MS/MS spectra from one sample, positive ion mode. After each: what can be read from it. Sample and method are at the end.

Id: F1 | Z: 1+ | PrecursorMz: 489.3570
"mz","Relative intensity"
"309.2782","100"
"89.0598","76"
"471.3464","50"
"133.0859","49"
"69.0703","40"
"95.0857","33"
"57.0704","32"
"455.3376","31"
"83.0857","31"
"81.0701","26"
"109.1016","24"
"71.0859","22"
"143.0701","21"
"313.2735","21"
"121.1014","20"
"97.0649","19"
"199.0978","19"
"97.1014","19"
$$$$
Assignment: Composition C30H49O5+; not identified further. This scan alone may not settle the call. RT 311 s.
Peak formulas, by exact mass: m/z 57.0704 C4H9+; m/z 69.0703 C5H9+; m/z 71.0859 C5H11+; m/z 81.0701 C6H9+; m/z 83.0857 C6H11+; m/z 95.0857 C7H11+; m/z 97.0649 C6H9O+; m/z 97.1014 C7H13+; m/z 109.1016 C8H13+; m/z 121.1014 C9H13+; m/z 143.0701 C7H11O3+; m/z 199.0978 C10H15O4+; m/z 309.2782 C20H37O2+ (loss of C10H12O3); m/z 313.2735 C19H37O3+ (loss of C11H12O2); m/z 471.3464 C30H47O4+ (loss of H2O)
Structure candidates for C30H48O5 [M+H]+, most likely first: CC(=O)OC(C1CCC2C(CC3C4CCC5C(C)(CCC(O)C5(C)C)C4=CCC23C)O1)C(C)(C)O 6%; CC1CC2OC3(OC2C(C)(C)O)C1C1(C)CCC24CC25CCC(O)C(C)(C)C5CCC4C1(C)C3O 6%; other 88%

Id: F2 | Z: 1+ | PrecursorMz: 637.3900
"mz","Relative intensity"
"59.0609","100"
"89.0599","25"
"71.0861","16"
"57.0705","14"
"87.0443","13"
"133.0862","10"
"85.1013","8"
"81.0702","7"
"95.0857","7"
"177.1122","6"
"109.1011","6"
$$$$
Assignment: Low-mass fragments fit 109.1011 C8H13+, 95.0857 C7H11+, 89.0599 C4H9O2+, 87.0443 C4H7O2+, 85.1013 C6H13+, 81.0702 C6H9+, 71.0861 C5H11+, 59.0609 C2H7N2+, 57.0705 C4H9+. RT 309 s.

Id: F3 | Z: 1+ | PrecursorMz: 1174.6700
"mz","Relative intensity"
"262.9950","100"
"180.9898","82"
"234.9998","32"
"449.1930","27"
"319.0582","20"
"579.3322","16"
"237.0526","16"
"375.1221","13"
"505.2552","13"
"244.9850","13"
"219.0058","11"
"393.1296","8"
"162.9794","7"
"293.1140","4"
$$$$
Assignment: C56H106NO20P2+; most likely C28H51O10P as [2M+NH4]+. No structure assigned. This ion alone may not settle the call. RT 309 s.
Peak formulas, by exact mass: m/z 162.9794 C4H4O5P+; m/z 180.9898 C4H6O6P+; m/z 219.0058 C7H8O6P+; m/z 234.9998 C7H8O7P+; m/z 237.0526 C8H14O6P+; m/z 244.9850 C8H6O7P+; m/z 262.9950 C8H8O8P+; m/z 293.1140 C12H22O6P+

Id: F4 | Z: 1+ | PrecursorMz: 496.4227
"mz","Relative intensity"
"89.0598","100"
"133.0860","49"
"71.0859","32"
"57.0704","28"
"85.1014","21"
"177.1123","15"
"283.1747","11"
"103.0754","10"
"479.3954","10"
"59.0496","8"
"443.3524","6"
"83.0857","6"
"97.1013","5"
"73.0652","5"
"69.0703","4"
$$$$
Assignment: [M+NH4]+ of C26H54O7; a weak lead is 3,6,9,12,15,18-Hexaoxadotriacontan-1-ol, CCCCCCCCCCCCCCOCCOCCOCCOCCOCCOCCO or something close to it. Class: Organooxygen compounds. RT 309 s.
Peak formulas, by exact mass: m/z 57.0704 C4H9+; m/z 59.0496 C3H7O+; m/z 69.0703 C5H9+; m/z 71.0859 C5H11+; m/z 73.0652 C4H9O+; m/z 83.0857 C6H11+; m/z 85.1014 C6H13+; m/z 97.1013 C7H13+; m/z 103.0754 C5H11O2+; m/z 283.1747 C12H27O7+; m/z 479.3954 C26H55O7+ (loss of NH3)
Structure candidates for C26H54O7 [M+NH4]+, most likely first: 3,6,9,12,15,18-Hexaoxadotriacontan-1-ol, CCCCCCCCCCCCCCOCCOCCOCCOCCOCCOCCO 57%; other 43%

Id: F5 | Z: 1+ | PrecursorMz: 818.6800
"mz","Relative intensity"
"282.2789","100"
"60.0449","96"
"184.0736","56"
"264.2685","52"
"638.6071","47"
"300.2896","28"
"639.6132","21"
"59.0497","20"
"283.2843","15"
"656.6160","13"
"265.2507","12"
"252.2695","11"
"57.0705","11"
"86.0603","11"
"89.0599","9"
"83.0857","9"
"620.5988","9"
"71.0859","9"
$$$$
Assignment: Low-mass fragments fit 89.0599 C4H9O2+, 86.0603 C4H8NO+, 83.0857 C6H11+, 71.0859 C5H11+, 60.0449 C2H6NO+, 59.0497 C3H7O+, 57.0705 C4H9+. RT 309 s.

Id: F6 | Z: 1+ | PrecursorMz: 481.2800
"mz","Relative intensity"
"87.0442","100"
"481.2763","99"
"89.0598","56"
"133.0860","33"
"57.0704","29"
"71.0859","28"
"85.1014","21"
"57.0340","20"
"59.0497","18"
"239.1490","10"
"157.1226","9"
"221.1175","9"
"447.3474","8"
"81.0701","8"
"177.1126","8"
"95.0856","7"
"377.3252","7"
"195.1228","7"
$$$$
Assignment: C24H42NaO8+; most likely C24H42O8 as [M+Na]+. No structure assigned. Class: Carboxylic acids and derivatives. This ion alone may not settle the call. RT 309 s.
Peak formulas, by exact mass: m/z 57.0340 C3H5O+; m/z 57.0704 C4H9+; m/z 59.0497 C3H7O+; m/z 71.0859 C5H11+; m/z 81.0701 C6H9+; m/z 85.1014 C6H13+; m/z 87.0442 C4H7O2+; m/z 89.0598 C4H9O2+; m/z 95.0856 C7H11+; m/z 133.0860 C6H13O3+; m/z 157.1226 C9H17O2+; m/z 177.1126 C8H17O4+; m/z 195.1228 C8H19O5+; m/z 221.1175 C13H17O3+; m/z 239.1490 C10H23O6+; m/z 481.2763 precursor

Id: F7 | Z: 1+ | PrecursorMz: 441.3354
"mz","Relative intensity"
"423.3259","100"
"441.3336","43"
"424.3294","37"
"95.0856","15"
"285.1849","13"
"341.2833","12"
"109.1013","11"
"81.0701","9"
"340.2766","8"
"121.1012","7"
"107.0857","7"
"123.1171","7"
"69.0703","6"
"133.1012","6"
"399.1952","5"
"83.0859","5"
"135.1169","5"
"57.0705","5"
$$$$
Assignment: C29H45O3+; most likely C29H44O3 as [M+H]+. No structure assigned. RT 312 s.
Peak formulas, by exact mass: m/z 57.0705 C4H9+; m/z 69.0703 C5H9+; m/z 81.0701 C6H9+; m/z 83.0859 C6H11+; m/z 95.0856 C7H11+; m/z 107.0857 C8H11+; m/z 109.1013 C8H13+; m/z 121.1012 C9H13+; m/z 123.1171 C9H15+; m/z 133.1012 C10H13+; m/z 135.1169 C10H15+; m/z 285.1849 C19H25O2+ (loss of C10H20O); m/z 341.2833 C24H37O+ (loss of C5H8O2); m/z 423.3259 C29H43O2+ (loss of H2O); m/z 441.3336 precursor

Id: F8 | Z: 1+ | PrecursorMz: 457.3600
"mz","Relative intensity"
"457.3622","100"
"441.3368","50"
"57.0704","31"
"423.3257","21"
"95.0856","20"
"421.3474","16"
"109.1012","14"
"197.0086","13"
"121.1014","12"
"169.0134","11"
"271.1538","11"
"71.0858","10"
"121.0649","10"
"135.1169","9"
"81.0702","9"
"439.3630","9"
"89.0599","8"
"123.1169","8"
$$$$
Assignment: Low-mass fragments fit 135.1169 C10H15+, 123.1169 C9H15+, 121.1014 C9H13+, 109.1012 C8H13+, 95.0856 C7H11+, 89.0599 C4H9O2+, 81.0702 C6H9+, 71.0858 C5H11+, 57.0704 C4H9+. RT 310 s.

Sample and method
Species: Homo sapiens
MS platform: Q Exactive
Sample: extract: ethanol-water (9:1); method: C18 reverse phase, positive ESI, Q Exactive; material: feces
Tags: SEED, untargeted metabolomics, fecal
MassIVE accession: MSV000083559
